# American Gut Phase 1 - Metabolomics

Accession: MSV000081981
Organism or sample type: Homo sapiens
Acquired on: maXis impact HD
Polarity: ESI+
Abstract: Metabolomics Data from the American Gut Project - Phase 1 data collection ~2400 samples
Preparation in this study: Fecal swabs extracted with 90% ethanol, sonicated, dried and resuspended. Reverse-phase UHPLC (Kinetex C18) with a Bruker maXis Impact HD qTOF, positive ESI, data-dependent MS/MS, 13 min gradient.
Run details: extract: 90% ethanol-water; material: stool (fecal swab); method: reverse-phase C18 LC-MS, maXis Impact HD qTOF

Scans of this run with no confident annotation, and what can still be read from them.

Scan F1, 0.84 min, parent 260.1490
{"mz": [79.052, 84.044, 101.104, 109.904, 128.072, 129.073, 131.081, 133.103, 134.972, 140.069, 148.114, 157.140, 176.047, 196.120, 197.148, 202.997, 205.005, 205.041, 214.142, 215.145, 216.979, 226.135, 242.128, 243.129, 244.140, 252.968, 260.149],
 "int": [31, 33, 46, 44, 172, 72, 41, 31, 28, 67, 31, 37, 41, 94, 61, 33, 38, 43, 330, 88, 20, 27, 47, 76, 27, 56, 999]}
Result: Best ion formula, uncertain: C12H22NO5+.

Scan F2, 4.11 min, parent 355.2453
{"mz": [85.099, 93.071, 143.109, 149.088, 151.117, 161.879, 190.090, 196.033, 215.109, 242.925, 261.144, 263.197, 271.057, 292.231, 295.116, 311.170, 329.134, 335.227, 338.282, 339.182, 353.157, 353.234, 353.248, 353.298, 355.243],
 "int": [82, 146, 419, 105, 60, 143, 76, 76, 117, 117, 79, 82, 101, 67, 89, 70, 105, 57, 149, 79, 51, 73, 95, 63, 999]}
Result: Ion formula C18H36NaO5+; adduct and structure open. This ion alone may not settle the call. Much of the strong signal is not assigned to this ion.

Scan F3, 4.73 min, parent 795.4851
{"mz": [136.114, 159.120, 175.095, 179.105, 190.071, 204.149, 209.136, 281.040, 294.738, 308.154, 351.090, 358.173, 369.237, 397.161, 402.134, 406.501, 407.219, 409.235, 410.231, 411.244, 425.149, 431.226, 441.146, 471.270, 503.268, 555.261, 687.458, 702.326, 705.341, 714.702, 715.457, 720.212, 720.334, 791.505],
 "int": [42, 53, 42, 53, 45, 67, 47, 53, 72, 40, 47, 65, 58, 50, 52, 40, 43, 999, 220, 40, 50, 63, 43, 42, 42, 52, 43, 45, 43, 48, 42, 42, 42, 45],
 "annotation": ["", "", "C8H15O4+", "C9H16NaO2+", "", "", "", "C14H10NaO5+", "", "", "", "", "", "", "", "", "", "", "C22H34O7+•", "", "", "", "", "C26H40NaO6+", "", "", "", "", "", "", "", "", "", ""]}
Result: Best ion formula, uncertain: C48H68NaO8+. This ion alone may not settle the call. Estimated probability 0.66.

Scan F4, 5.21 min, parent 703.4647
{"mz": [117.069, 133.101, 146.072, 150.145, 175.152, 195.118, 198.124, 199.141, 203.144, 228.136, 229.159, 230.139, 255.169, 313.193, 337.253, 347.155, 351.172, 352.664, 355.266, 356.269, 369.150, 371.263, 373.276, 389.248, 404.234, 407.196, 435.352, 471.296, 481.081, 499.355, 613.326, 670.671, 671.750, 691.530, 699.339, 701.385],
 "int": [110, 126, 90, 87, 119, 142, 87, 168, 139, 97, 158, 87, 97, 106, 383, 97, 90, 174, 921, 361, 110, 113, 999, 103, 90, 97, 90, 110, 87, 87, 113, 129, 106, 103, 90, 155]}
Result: By mass alone: 133.101 C10H13+, 117.069 C9H9+.

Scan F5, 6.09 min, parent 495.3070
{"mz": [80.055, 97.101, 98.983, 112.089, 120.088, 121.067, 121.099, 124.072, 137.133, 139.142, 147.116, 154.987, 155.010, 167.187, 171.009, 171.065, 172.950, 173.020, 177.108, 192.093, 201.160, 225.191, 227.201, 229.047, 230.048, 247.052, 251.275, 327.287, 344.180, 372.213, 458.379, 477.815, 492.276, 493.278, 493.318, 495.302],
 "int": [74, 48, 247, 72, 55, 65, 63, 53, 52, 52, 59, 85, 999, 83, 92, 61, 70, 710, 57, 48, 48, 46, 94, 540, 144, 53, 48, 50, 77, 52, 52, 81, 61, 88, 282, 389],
 "annotation": ["", "C7H13+", "H4O4P+", "", "", "", "", "", "C10H17+", "", "C11H15+", "", "C3H8O5P+", "", "", "C8H11O4+", "", "C3H10O6P+", "", "", "", "", "C14H27O2+", "C6H14O7P+", "", "", "", "C20H39O3+", "", "", "", "", "", "", "", "C24H48O8P+ (precursor)"]}
Result: A weak lead: LPG O-18:2, C24H47O8P, [M+H]+. Estimated probability 0.58.

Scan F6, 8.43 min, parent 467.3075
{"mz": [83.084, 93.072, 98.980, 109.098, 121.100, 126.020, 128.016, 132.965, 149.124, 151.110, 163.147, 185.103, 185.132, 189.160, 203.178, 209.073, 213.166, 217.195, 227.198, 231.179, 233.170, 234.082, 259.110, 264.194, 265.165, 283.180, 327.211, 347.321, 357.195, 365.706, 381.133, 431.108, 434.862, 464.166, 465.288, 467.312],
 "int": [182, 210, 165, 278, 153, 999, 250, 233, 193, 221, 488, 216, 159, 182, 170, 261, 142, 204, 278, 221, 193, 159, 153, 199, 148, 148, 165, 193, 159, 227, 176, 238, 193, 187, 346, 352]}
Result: By mass alone: 163.147 C12H19+, 121.100 C9H13+, 83.084 C6H11+.

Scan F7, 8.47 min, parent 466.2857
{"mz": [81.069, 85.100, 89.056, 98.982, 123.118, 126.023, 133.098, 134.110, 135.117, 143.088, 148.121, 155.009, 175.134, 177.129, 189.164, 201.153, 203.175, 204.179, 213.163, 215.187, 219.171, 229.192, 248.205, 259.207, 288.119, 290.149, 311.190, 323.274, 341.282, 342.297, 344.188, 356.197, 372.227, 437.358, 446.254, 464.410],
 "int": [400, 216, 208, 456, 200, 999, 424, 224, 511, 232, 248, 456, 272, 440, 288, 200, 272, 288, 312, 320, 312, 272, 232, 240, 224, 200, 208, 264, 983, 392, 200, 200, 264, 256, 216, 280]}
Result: By mass alone: 135.117 C10H15+, 85.100 C6H13+, 81.069 C6H9+.

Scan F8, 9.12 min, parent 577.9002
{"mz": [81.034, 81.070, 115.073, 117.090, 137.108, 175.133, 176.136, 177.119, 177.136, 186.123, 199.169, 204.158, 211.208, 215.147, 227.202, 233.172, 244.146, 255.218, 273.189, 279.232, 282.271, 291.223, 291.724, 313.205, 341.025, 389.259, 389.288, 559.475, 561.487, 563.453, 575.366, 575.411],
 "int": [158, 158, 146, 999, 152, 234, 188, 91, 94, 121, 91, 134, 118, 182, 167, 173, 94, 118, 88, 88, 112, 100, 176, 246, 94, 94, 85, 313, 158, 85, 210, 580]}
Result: By mass alone: 137.108 C8H13N2+, 81.070 C6H9+, 81.034 C5H5O+.
